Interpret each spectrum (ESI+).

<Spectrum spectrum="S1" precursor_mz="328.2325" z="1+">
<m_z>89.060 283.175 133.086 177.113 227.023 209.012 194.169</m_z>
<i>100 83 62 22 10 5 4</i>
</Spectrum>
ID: Tentatively CCOCCOCCOCCOCCOCCOCCO (C14H30O7, [M+NH4]+). Likely class: Organooxygen compounds. Confidence 0.62. Retention 1.5 min.
Possible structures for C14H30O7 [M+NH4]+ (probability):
- CCOCCOCCOCCOCCOCCOCCO 0.62
- something else 0.38
Peak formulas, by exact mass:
- 89.060 = C4H9O2+
- 133.086 = C6H13O3+ (C8H21NO4 lost)
- 177.113 = C8H17O4+ (C6H17NO3 lost)
- 283.175 = C12H27O7+ (C2H7N lost)

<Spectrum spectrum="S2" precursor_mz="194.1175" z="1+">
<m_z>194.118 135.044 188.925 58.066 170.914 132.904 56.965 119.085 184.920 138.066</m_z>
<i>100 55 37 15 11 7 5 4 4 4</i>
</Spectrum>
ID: [M]+ of C11H16NO2; a weak lead is (4-carboxyphenyl)methyl-trimethylazanium, C[N+](C)(C)Cc1ccc(C(=O)O)cc1 or something close to it. Confidence 0.51. Retention 1.5 min.
Possible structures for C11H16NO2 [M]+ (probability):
- (4-carboxyphenyl)methyl-trimethylazanium, C[N+](C)(C)Cc1ccc(C(=O)O)cc1 0.49
- (3-carboxyphenyl)methyl-trimethylazanium, C[N+](C)(C)Cc1cccc(C(=O)O)c1 0.03
- something else 0.48
Peak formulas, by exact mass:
- 58.066 = C3H8N+ (C8H8O2 lost)
- 119.085 = C9H11+ (C2H5NO2 lost)
- 135.044 = C8H7O2+ (C3H9N lost)
- 194.118 = precursor

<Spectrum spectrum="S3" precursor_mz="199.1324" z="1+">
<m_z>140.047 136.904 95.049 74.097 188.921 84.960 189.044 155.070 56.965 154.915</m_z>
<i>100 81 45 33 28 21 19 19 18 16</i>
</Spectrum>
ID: Ion formula probably C11H19O3+. This ion alone may not settle the call. Some main peaks are unassigned, so the spectrum may be mixed. Retention 1.6 min.

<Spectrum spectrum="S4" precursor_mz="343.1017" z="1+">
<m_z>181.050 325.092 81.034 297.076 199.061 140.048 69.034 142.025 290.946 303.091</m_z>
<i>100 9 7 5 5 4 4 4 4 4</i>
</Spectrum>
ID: [M+H-H2O]+ of C15H20O10; a weak lead is COc1cc(C(=O)OCC2OC(O)C(O)C(O)C2O)cc(OC)c1O or something close to it. Likely class: Tannins. Confidence 0.52. Retention 1.6 min.
Possible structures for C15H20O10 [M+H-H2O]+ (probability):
- COc1cc(C(=O)OCC2OC(O)C(O)C(O)C2O)cc(OC)c1O 0.34
- Benzoic acid + 1O, 2MeO, O-Hex, COc1cc(C(=O)OC2OC(CO)C(O)C(O)C2O)cc(OC)c1O 0.05
- something else 0.61
Peak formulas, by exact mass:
- 69.034 = C4H5O+
- 81.034 = C5H5O+
- 181.050 = C9H9O4+ (C6H10O5 lost)
- 199.061 = C9H11O5+ (C6H8O4 lost)
- 325.092 = C15H17O8+ (H2O lost)

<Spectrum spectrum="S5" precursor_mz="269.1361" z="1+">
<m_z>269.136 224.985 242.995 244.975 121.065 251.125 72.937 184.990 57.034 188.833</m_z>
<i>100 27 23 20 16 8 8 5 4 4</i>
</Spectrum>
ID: Ion formula probably C12H22NaO5+. Retention 1.6 min.

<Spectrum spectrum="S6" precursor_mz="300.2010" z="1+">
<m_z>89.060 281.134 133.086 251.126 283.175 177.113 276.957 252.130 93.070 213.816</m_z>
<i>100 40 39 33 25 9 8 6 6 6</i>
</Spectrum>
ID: [M+NH4]+ of C12H26O7, probably Hexaethylene glycol, OCCOCCOCCOCCOCCOCCO. Likely class: Organooxygen compounds. This scan alone may not settle the call. Confidence 0.87. Retention 1.6 min.
Possible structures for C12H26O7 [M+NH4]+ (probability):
- Hexaethylene glycol, OCCOCCOCCOCCOCCOCCO 0.87
- something else 0.13
Peak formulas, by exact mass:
- 89.060 = C4H9O2+ from *CCOCCO
- 93.070 = C7H9+
- 133.086 = C6H13O3+ from *CCOCCOCCO
- 283.175 = C12H27O7+ (NH3 lost)

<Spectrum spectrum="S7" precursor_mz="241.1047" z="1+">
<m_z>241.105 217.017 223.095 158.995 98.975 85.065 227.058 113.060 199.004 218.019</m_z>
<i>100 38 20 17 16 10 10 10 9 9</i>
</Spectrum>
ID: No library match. No confident formula. Losses from the precursor: H2O to 223.095. By mass alone: 113.060 C6H9O2+, 85.065 C5H9O+. Retention 1.7 min.

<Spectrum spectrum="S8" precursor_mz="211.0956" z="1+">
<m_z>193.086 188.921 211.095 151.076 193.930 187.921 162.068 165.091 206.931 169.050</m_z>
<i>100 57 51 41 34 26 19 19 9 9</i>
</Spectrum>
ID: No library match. No confident formula. Losses from the precursor: H2O to 193.086, CH2O2 to 165.091, C2H4O2 to 151.076. Retention 1.7 min.

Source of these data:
Acquired on: Q Exactive
Run type: blank
Method: C18 RP-UHPLC Q Exactive positive
Title: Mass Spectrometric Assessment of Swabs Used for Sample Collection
